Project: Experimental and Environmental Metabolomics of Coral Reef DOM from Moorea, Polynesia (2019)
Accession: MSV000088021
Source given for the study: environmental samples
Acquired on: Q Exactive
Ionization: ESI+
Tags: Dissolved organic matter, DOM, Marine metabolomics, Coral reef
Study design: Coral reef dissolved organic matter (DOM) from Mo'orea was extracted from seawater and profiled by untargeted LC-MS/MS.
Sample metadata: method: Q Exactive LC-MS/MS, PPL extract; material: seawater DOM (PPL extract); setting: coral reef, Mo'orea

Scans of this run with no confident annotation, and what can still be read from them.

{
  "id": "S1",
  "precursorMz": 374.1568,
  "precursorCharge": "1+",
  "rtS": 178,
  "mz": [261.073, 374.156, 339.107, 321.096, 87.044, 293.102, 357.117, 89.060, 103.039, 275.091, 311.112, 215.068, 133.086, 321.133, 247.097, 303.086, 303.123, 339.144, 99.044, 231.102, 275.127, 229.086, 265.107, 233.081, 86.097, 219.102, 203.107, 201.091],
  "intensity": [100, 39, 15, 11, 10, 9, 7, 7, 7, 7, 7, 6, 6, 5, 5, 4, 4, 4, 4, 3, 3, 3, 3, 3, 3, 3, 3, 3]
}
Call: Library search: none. No confident formula. By mass alone: 133.086 C6H13O3+, 103.039 C4H7O3+, 89.060 C4H9O2+, 87.044 C4H7O2+.

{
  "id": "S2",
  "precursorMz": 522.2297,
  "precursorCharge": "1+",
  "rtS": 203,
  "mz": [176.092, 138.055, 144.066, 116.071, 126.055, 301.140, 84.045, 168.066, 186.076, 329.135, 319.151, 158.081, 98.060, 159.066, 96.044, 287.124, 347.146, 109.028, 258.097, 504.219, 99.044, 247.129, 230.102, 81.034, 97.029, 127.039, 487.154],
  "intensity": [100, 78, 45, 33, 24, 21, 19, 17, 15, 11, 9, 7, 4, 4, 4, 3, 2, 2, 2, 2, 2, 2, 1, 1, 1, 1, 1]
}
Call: Tentatively COC(=O)CCC(NC(=O)C(C)NC(=O)C(C)OC1C(O)C(CO)OC(O)C1NC(C)=O)C(=O)OC or a related isomer (C21H35N3O12, [M+H]+).

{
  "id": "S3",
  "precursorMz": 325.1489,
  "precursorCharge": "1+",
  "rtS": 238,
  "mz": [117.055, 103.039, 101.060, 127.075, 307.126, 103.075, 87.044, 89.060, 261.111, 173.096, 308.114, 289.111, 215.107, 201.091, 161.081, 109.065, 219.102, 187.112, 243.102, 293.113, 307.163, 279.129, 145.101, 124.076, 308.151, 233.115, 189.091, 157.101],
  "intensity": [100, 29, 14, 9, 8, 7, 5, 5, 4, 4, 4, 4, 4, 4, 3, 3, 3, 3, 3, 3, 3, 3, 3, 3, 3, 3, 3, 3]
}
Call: Fragment formulas: 127.075 C7H11O2+, 117.055 C5H9O3+, 103.039 C4H7O3+, 101.060 C5H9O2+. Tentatively COC(=O)COCCOCCOCCOCCOCC(=O)O or a related isomer (C13H24O9, [M+H]+).
Chance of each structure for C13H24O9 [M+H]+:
  COC(=O)COCCOCCOCCOCCOCC(=O)O, p=0.27
  none of these, p=0.73

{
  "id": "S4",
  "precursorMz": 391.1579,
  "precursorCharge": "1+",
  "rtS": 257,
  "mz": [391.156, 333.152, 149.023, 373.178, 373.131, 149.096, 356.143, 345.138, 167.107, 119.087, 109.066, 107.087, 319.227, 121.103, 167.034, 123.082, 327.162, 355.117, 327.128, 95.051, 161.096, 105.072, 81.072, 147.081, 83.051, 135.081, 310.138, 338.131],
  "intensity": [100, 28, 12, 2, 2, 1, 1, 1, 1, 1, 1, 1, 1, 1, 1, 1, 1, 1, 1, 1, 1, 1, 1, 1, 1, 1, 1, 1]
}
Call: Ion C15H28NaO10+, likely [M+Na]+ of C15H28O10; structure open. This ion alone may not settle the call.

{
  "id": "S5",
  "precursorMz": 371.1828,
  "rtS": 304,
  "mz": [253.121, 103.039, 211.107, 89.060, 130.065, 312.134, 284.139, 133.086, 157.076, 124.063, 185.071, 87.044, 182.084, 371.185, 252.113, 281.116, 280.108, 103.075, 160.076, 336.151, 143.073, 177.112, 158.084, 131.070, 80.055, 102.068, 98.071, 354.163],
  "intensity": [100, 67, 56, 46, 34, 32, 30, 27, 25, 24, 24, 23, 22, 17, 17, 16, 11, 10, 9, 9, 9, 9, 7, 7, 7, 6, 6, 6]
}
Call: Ion formula probably C20H28NaO5+. This ion alone may not settle the call.

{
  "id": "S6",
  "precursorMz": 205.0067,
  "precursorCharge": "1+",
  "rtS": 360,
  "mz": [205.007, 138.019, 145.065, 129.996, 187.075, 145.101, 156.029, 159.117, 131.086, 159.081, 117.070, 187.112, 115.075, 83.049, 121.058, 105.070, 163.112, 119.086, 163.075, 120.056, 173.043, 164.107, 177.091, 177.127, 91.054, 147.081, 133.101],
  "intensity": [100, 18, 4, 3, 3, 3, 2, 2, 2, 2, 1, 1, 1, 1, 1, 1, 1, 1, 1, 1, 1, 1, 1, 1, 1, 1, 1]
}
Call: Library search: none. No confident formula.

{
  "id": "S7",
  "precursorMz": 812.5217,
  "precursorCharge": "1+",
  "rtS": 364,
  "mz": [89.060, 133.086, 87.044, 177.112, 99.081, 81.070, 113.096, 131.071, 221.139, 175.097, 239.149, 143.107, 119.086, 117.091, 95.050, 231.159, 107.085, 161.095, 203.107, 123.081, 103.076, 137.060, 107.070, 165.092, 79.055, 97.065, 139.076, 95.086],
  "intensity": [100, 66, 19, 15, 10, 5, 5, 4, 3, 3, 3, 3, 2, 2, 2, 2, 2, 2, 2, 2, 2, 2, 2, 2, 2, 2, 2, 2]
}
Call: Assigned ions: 177.112 C8H17O4+, 133.086 C6H13O3+, 89.060 C4H9O2+, 87.044 C4H7O2+. Ion C36H78NO18+, likely [M+NH4]+ of C36H74O18; structure open. Likely class: Organooxygen compounds.
Chance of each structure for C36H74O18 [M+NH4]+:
  CCC(COCCOCCOCCOCCOCCO)(COCCOCCOCCOCCOCCO)COCCOCCOCCOCCOCCO, p=0.30
  CCC(COCCOCCOCCOCCO)(COCCOCCOCCOCCO)COCCOCCOCCOCCOCCOCCOCCO (in silico), p=0.05
  CCC(CO)(COCCOCCOCCOCCOCCOCCOCCO)COCCOCCOCCOCCOCCOCCOCCOCCO (in silico), p=0.04
  none of these, p=0.61

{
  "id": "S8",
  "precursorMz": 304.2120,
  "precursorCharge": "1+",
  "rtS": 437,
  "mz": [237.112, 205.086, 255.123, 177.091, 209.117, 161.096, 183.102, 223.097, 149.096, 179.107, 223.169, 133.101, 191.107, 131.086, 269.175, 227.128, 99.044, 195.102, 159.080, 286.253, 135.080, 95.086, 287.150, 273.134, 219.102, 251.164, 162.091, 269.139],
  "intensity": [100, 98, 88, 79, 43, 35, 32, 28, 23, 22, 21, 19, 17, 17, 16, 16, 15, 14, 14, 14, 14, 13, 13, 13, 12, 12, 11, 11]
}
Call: Ion formula probably C15H30NO5+. This ion alone may not settle the call. Much of the strong signal is not assigned to this ion.

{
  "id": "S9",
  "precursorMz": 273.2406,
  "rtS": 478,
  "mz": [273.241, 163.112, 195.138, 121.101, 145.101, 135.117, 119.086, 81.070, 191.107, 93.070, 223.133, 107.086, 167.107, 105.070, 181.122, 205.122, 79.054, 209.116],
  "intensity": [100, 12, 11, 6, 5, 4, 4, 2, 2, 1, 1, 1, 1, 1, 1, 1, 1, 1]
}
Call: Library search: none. No confident formula.

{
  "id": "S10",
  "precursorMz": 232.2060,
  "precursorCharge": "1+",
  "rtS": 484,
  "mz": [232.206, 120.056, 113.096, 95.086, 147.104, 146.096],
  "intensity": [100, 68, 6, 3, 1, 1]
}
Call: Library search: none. No confident formula.
